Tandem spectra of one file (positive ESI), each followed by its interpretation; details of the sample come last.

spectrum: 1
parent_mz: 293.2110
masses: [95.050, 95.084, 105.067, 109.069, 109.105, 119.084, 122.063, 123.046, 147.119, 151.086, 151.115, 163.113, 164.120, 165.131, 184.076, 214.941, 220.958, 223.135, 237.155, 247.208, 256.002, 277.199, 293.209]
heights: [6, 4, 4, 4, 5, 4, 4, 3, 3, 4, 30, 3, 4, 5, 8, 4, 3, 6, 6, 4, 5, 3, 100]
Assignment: Ion formula probably C18H29O3+. Retention time: 348 s.

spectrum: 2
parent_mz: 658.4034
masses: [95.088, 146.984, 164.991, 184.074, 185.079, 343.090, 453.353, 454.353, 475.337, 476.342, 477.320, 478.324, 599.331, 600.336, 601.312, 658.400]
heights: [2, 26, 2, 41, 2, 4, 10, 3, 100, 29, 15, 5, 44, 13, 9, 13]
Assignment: Tentatively the lipid PC 24:1;O (C32H62NO9P, [M+Na]+). Confidence 0.59. Retention time: 396 s.
Peak assignments: 146.984 = C4H4O4P+ | 477.320 = C26H46NaO6+ | 599.331 = C29H53NaO9P+ | 658.400 = C32H62NNaO9P+ precursor

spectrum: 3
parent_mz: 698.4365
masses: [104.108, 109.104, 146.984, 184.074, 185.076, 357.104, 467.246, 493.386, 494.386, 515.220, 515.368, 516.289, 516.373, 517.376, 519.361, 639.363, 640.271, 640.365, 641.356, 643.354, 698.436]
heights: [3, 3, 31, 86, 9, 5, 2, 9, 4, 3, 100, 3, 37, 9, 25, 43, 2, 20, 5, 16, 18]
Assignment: Ion formula probably C35H66NNaO9P+. Retention time: 411 s.
Peak assignments: 146.984 = C4H4O4P+ | 639.363 = C32H57NaO9P+ | 698.436 = C35H66NNaO9P+ precursor

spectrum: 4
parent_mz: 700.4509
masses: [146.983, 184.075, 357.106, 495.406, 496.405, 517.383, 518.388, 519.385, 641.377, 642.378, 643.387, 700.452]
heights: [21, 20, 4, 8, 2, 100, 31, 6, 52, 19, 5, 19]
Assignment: Likely formula C35H68NO9P ([M+Na]+, ion C35H68NNaO9P+). Likely class: Glycerophospholipids. Confidence 0.97. Retention time: 435 s.
Peak assignments: 146.983 = C4H4O4P+ | 641.377 = C32H59NaO9P+ | 700.452 = C35H68NNaO9P+ precursor

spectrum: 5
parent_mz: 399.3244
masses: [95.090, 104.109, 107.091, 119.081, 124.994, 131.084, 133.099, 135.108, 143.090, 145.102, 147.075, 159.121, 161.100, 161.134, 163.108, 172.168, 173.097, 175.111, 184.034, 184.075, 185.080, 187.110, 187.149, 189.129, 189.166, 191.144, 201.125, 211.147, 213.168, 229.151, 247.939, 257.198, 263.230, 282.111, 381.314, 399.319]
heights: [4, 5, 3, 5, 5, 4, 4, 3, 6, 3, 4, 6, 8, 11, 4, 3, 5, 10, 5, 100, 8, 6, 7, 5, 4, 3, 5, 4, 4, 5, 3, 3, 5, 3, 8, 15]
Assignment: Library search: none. Formula candidates: C22H43N2O4+, score 0.19. Retention time: 444 s.

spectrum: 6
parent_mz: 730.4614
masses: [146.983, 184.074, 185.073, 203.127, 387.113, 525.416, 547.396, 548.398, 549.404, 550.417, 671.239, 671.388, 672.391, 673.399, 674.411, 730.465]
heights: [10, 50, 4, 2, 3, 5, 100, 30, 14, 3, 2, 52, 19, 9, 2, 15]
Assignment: Tentatively the lipid PC 28:1;O2 (C36H70NO10P, [M+Na]+). Confidence 0.97. Retention time: 448 s.
Peak assignments: 671.388 = C33H61NaO10P+ | 673.399 = C33H63NaO10P+ | 730.465 = C36H70NNaO10P+ precursor

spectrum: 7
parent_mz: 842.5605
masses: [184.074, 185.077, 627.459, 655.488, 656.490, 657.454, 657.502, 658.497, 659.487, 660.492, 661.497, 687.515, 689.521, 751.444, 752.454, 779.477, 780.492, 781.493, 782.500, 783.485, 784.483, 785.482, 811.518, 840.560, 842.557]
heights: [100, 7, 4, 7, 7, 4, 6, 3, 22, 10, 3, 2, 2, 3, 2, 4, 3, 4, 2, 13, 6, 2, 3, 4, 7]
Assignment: Ion formula probably C43H82NNaO11P+. Likely class: Glycerophospholipids. Confidence 0.61. Retention time: 471 s.
Peak assignments: 781.493 = C41H75NaO10P+ | 842.557 = C43H82NNaO11P+ precursor

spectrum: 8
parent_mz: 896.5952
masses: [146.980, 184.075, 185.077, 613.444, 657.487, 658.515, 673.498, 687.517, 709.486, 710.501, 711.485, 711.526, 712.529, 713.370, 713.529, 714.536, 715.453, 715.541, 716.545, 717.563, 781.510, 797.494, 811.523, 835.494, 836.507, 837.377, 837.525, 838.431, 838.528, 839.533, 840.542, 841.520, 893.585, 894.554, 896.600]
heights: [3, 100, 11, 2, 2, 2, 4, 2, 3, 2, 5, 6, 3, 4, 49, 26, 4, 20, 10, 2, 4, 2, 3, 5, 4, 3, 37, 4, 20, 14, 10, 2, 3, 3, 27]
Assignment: Ion formula probably C47H88NNaO11P+. Likely class: Glycerophospholipids. Confidence 0.89. Retention time: 473 s.
Peak assignments: 711.485 = C36H72O11P+ | 837.525 = C44H79NaO11P+ | 839.533 = C44H81NaO11P+ | 840.542 = C43H80NNaO11P+ | 896.600 = C47H88NNaO11P+ precursor

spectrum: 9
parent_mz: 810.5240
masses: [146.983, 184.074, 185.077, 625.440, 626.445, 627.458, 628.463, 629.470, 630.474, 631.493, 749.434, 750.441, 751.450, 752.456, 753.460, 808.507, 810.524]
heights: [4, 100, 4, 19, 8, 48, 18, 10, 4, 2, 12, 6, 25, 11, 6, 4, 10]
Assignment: Likely formula C44H76NO10P ([M+H]+, ion C44H77NO10P+). This scan alone may not settle the call. Confidence 0.78. Retention time: 478 s.
Peak assignments: 751.450 = C41H68O10P+ | 810.524 = C44H77NO10P+ precursor

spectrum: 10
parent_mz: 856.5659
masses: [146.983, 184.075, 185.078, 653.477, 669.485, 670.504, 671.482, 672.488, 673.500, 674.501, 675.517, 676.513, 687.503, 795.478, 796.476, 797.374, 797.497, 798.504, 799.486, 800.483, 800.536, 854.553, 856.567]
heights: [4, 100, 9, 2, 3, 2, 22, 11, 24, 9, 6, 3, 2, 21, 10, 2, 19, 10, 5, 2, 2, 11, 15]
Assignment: Ion formula probably C44H84NNaO11P+. Confidence 0.59. Retention time: 479 s.
Peak assignments: 146.983 = C4H4O4P+ | 672.488 = C35H72NNaO7P+ | 797.497 = C41H75NaO11P+ | 856.567 = C44H84NNaO11P+ precursor

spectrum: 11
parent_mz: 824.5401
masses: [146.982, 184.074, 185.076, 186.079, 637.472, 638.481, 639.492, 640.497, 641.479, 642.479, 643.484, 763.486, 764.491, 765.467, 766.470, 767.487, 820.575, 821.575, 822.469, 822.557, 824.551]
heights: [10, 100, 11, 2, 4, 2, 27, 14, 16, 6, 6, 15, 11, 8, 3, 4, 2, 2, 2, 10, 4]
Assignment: Ion formula probably C45H79NO10P+. Retention time: 486 s.
Peak assignments: 146.982 = C4H4O4P+ | 763.486 = C43H72O9P+ | 764.491 = C42H71NO9P+ | 765.467 = C42H70O10P+ | 767.487 = C42H72O10P+ | 824.551 = C45H79NO10P+ precursor

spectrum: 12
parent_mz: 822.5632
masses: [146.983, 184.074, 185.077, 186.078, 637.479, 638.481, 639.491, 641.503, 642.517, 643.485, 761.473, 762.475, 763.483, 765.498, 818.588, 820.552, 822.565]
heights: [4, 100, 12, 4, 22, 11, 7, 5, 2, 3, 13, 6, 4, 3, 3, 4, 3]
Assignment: Tentatively the lipid PC 38:6;O (C46H80NO9P, [M+H]+). Confidence 0.54. Retention time: 503 s.
Peak assignments: 146.983 = C4H4O4P+ | 822.565 = C46H81NO9P+ precursor

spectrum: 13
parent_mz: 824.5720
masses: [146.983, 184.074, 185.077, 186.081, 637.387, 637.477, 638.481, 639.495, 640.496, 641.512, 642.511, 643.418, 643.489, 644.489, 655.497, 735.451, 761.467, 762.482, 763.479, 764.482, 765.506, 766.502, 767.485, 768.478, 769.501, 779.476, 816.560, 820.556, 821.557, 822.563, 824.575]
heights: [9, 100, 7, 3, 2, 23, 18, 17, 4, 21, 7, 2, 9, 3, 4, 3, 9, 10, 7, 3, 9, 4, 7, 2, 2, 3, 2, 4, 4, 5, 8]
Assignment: Likely formula C46H82NO9P ([M+H]+, ion C46H83NO9P+). Confidence 0.76. Retention time: 505 s.
Peak assignments: 146.983 = C4H4O4P+ | 637.477 = C34H70O8P+ | 765.506 = C43H74O9P+ | 766.502 = C42H73NO9P+ | 824.575 = C46H83NO9P+ precursor

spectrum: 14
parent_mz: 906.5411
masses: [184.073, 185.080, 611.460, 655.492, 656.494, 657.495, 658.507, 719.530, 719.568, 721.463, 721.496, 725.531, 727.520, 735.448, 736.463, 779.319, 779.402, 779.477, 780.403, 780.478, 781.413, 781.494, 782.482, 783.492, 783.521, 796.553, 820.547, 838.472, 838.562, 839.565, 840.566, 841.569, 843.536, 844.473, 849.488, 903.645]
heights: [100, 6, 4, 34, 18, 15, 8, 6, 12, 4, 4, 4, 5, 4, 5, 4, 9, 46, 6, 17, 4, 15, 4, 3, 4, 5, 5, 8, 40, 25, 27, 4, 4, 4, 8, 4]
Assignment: Ion formula probably C47H82NNaO12P+. Another ion of the same compound would help confirm this. Confidence 0.52. Retention time: 505 s.
Peak assignments: 779.402 = C39H65NaO12P+ | 780.403 = C38H64NNaO12P+ | 849.488 = C44H75NaO12P+

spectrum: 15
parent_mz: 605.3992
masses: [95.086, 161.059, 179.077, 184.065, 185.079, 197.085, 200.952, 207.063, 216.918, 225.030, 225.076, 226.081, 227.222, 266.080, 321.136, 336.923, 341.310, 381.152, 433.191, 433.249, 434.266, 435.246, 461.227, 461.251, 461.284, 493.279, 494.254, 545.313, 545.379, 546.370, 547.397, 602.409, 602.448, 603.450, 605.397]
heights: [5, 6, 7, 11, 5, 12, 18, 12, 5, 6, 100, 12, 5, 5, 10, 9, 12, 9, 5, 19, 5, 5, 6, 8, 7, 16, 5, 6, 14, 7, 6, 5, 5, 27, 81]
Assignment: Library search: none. Formula: undetermined. Neutral losses: C2H4O2 to 545.379. By mass alone: 95.086 C7H11+. Retention time: 517 s.

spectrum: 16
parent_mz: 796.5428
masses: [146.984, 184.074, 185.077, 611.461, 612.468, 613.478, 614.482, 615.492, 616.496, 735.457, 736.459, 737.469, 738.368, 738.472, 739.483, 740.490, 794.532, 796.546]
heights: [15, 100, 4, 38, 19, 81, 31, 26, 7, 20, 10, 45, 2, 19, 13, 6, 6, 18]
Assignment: Ion formula probably C42H80NNaO9P+. Confidence 0.64. Retention time: 518 s.
Peak assignments: 146.984 = C4H4O4P+ | 612.468 = C33H68NNaO5P+ | 737.469 = C39H71NaO9P+ | 739.483 = C39H73NaO9P+ | 740.490 = C38H72NNaO9P+ | 796.546 = C42H80NNaO9P+ precursor

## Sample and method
Source given for the study: animalia
Mass spectrometer: maXis
Preparation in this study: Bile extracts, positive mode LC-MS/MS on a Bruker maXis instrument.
Method: positive mode LC-MS/MS, maXis
Material: bile
Title: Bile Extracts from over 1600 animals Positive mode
